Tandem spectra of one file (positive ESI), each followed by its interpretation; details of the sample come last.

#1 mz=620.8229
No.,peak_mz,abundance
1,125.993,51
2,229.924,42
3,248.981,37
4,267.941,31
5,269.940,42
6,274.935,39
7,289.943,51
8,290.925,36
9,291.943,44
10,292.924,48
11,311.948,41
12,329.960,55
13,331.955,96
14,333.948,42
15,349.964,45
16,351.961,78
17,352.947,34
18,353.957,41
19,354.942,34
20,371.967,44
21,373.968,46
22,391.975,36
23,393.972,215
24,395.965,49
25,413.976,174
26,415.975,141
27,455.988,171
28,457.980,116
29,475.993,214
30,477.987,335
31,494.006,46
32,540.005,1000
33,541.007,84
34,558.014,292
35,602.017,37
Reads as inorganic or metal-containing ion. RT 10 s.

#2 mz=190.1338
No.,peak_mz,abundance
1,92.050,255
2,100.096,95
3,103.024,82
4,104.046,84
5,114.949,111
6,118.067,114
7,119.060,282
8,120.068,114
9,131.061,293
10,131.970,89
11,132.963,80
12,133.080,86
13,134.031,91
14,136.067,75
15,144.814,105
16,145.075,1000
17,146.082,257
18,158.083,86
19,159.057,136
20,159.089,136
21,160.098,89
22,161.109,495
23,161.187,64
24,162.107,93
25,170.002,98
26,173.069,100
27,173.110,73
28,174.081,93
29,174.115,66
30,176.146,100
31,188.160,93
Ion formula probably C11H16N3+. RT 46 s.
Fragment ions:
m/z 145.075 C9H9N2+ (C2H7N lost)
m/z 131.061 C8H7N2+ (C3H9N lost)
m/z 119.060 C7H7N2+ (C4H9N lost)
m/z 92.050 C6H6N+ (C5H10N2 lost)

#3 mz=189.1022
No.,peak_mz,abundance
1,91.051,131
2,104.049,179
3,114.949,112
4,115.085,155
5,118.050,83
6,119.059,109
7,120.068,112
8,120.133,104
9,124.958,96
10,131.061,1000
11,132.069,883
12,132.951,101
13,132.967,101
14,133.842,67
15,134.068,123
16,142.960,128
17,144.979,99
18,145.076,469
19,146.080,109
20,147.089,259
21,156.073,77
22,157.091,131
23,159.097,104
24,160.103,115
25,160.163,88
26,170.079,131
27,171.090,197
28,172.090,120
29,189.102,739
Tentatively 4-(1H-benzimidazol-2-yl)butan-2-one, CC(=O)CCc1nc2ccccc2[nH]1 (C11H12N2O, [M+H]+). RT 67 s.
Candidates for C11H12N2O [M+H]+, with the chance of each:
4-(1H-benzimidazol-2-yl)butan-2-one, CC(=O)CCc1nc2ccccc2[nH]1, p=55%
3-methyl-3,4-dihydro-1H-[1,4]oxazino[4,3-a]benzimidazole, CC1Cn2c(nc3ccccc32)CO1, p=3%
something else, p=42%
Fragment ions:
m/z 189.102 precursor
m/z 171.090 C11H11N2+ (H2O lost)
m/z 145.076 C9H9N2+ (C2H4O lost)
m/z 131.061 C8H7N2+ (C3H6O lost)
m/z 119.059 C7H7N2+ (C4H6O lost)
m/z 104.049 C7H6N+ (C4H7NO lost)

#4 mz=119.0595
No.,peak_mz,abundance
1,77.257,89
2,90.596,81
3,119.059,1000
Ion formula C7H7N2+; adduct and structure open. This scan alone may not settle the call. RT 95 s.

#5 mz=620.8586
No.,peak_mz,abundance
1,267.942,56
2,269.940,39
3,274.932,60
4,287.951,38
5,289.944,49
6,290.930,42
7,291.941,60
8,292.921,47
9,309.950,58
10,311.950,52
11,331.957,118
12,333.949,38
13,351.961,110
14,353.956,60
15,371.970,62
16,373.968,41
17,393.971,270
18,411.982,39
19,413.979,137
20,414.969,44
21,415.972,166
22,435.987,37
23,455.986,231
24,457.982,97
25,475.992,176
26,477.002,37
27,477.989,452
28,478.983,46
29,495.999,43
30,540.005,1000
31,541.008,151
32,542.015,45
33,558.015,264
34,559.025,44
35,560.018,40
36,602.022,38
Reads as inorganic or metal-containing ion. RT 165 s.

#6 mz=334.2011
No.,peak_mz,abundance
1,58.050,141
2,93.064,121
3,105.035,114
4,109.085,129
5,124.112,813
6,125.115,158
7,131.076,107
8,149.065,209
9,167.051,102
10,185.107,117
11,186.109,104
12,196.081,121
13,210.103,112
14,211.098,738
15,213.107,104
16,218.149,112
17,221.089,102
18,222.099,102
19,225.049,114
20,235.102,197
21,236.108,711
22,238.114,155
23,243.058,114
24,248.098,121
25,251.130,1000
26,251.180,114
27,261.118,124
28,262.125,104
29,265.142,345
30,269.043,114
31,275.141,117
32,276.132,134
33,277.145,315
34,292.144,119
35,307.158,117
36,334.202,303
Candidate ion formulas, none certain: C19H28NO4+ (52% of fragment height). Assuming C19H28NO4+: main product ions: 277.145 C16H21O4+, 265.142 C15H21O4+, 236.108 C16H14NO+, 211.098 C11H15O4+, 167.051 C12H7O+, 124.112 C8H14N+, 105.035 C7H5O+. RT 174 s.

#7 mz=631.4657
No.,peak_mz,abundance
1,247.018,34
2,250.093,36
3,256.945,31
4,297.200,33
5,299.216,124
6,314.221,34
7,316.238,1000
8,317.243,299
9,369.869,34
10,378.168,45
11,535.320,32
C38H59N6O2+; most likely C19H29N3O as [2M+H]+. No structure assigned. Another ion of the same compound would help confirm this. RT 252 s.
Fragment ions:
m/z 316.238 C19H30N3O+
m/z 299.216 C13H27N6O2+

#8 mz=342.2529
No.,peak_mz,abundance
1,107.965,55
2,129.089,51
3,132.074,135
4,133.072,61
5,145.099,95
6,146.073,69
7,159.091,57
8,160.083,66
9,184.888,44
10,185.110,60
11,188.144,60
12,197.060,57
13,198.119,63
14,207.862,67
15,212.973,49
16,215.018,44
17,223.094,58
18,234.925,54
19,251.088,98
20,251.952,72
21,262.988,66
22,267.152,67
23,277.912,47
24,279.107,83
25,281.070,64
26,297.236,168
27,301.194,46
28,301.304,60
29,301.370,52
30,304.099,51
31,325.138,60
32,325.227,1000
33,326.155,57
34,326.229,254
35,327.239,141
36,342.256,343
Losses from the precursor: NH3 to 325.227, CH3NO to 297.236. Candidate ion formulas, none certain: C18H36N3OS+ (44% of fragment height). RT 272 s.

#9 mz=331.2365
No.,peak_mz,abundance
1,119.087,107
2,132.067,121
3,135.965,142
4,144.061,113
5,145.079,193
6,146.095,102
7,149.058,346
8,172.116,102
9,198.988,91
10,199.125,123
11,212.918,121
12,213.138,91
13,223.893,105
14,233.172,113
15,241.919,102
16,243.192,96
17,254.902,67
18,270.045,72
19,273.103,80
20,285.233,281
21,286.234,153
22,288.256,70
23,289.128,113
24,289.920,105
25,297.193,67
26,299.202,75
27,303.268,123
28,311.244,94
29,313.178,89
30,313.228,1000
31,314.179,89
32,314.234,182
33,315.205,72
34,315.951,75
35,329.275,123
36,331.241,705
Ion formula probably C20H31N2O2+. RT 294 s.
Fragment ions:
m/z 331.241 precursor
m/z 315.205 C19H27N2O2+ (CH4 lost)
m/z 313.228 C20H29N2O+ (H2O lost)
m/z 297.193 C19H25N2O+ (CH6O lost)
m/z 285.233 C19H29N2+ (CH2O2 lost)
m/z 213.138 C14H17N2+ (C6H14O2 lost)
m/z 199.125 C13H15N2+ (C7H16O2 lost)
m/z 149.058 C9H9O2+ (C11H22N2 lost)
m/z 146.095 C10H12N+ (C10H19NO2 lost)
m/z 119.087 C9H11+

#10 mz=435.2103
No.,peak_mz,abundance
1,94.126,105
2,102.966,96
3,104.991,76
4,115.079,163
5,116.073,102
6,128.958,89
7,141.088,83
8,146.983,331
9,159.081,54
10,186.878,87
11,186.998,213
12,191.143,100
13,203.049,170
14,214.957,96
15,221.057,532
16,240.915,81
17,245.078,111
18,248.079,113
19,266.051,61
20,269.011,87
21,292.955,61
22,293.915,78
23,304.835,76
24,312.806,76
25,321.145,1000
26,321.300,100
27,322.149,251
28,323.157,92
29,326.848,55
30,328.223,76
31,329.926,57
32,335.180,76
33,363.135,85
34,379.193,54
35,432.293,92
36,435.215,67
Likely bis(2-butoxyethyl) 2-(4-oxobutoxy)ethyl phosphate, CCCCOCCOP(=O)(OCCOCCCC)OCCOCCCC=O (C18H37O8P, [M+Na]+). RT 425 s.
Candidates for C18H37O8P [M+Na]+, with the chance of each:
bis(2-butoxyethyl) 2-(4-oxobutoxy)ethyl phosphate, CCCCOCCOP(=O)(OCCOCCCC)OCCOCCCC=O, p=71%
something else, p=29%
Fragment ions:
m/z 435.215 precursor
m/z 323.157 C12H29NaO6P+ (C6H8O2 lost)
m/z 245.078 C7H18O7P+ (C11H19NaO lost)
m/z 159.081 C11H11O+
m/z 141.088 C6H14NaO2+

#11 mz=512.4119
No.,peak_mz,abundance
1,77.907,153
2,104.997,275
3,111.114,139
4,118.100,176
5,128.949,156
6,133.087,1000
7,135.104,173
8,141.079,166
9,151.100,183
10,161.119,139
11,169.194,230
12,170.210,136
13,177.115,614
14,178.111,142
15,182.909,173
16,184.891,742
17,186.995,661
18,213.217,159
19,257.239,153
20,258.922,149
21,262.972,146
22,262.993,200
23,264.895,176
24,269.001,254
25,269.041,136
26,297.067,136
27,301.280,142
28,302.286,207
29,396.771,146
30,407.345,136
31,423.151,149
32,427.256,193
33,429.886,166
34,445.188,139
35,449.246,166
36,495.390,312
Ion formula probably C26H58NO8+. Some main peaks are unassigned, so the spectrum may be mixed. RT 483 s.

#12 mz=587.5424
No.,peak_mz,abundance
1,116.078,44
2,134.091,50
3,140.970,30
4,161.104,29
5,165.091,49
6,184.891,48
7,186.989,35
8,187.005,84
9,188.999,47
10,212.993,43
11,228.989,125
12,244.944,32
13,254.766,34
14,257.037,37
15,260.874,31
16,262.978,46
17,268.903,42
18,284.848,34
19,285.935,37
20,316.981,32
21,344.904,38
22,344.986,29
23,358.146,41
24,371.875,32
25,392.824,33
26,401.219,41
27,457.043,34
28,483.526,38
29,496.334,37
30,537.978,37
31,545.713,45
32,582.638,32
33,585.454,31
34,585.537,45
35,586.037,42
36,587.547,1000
Ion formula probably C36H72N2NaO2+. Another ion of the same compound would help confirm this. RT 542 s.

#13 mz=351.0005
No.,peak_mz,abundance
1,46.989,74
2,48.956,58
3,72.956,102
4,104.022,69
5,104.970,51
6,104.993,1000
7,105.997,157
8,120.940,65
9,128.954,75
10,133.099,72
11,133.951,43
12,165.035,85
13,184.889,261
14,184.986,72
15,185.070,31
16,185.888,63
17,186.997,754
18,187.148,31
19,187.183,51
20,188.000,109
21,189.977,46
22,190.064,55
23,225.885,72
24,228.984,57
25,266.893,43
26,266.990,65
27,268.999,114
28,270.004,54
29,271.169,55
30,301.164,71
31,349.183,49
Reads as salt cluster ion (C8H12O8Na5+). This scan alone may not settle the call. RT 570 s.

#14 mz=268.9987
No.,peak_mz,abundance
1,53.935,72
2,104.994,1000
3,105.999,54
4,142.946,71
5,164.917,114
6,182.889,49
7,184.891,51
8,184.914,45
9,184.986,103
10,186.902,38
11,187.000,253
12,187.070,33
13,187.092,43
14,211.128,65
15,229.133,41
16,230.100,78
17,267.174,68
Reads as salt cluster ion (C6H9O6Na4+). RT 629 s.

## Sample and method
Acquired on: impact
Material: sea surface water
Extract: carbon solid-phase filter
Method: injection 20 uL
Data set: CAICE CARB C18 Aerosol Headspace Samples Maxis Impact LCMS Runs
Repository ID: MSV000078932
